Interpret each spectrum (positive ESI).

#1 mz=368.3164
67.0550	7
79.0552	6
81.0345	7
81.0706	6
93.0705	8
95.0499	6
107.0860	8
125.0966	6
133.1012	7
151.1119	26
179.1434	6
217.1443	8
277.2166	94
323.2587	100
Best ion formula, uncertain: C22H42NO3+. Observed at 5.8 min.
Annotated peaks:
- 67.0550 = C5H7+
- 79.0552 = C6H7+
- 81.0345 = C5H5O+
- 81.0706 = C6H9+
- 93.0705 = C7H9+
- 95.0499 = C6H7O+
- 107.0860 = C8H11+
- 125.0966 = C8H13O+
- 133.1012 = C10H13+
- 151.1119 = C10H15O+
- 179.1434 = C12H19O+
- 323.2587 = C20H35O3+ (loss of C2H7N)
Possible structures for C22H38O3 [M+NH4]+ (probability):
- 13-(5-pentylfuran-2-yl)tridecanoic acid, CCCCCc1ccc(CCCCCCCCCCCCC(=O)O)o1 (21%)
- 13-(3,4-dimethyl-5-propylfuran-2-yl)-tridecanoic acid, CCCc1oc(CCCCCCCCCCCCC(=O)O)c(C)c1C (5%)
- 3,4-Dimethyl-5-pentyl-2-furanundecanoic acid, CCCCCc1oc(CCCCCCCCCCC(=O)O)c(C)c1C (4%)
- none of these (70%)

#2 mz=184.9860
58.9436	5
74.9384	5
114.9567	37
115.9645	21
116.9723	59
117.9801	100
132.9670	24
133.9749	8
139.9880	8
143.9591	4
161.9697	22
Reads as inorganic or metal-containing ion. Observed at 5.8 min.

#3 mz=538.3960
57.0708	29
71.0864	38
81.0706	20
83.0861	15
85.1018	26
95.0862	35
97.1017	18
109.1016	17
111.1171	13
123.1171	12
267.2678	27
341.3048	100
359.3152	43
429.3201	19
Likely the lipid MGMG 18:0 (C27H52O9, [M+NH4]+). Observed at 5.8 min.
Annotated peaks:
- 57.0708 = C4H9+
- 71.0864 = C5H11+
- 81.0706 = C6H9+
- 83.0861 = C6H11+
- 85.1018 = C6H13+
- 95.0862 = C7H11+
- 97.1017 = C7H13+
- 109.1016 = C8H13+
- 111.1171 = C8H15+
- 123.1171 = C9H15+
- 267.2678 = C18H35O+
- 341.3048 = C21H41O3+
- 359.3152 = C21H43O4+
- 429.3201 = C24H45O6+

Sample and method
Sample origin: Plumeria rubra
Instrument: Q Exactive
Sample metadata: material: leaves; method: Q Exactive, reverse phase C18, ESI positive; extract: ethyl acetate (100%)
Project: sdiv ecometabolomics toydataset
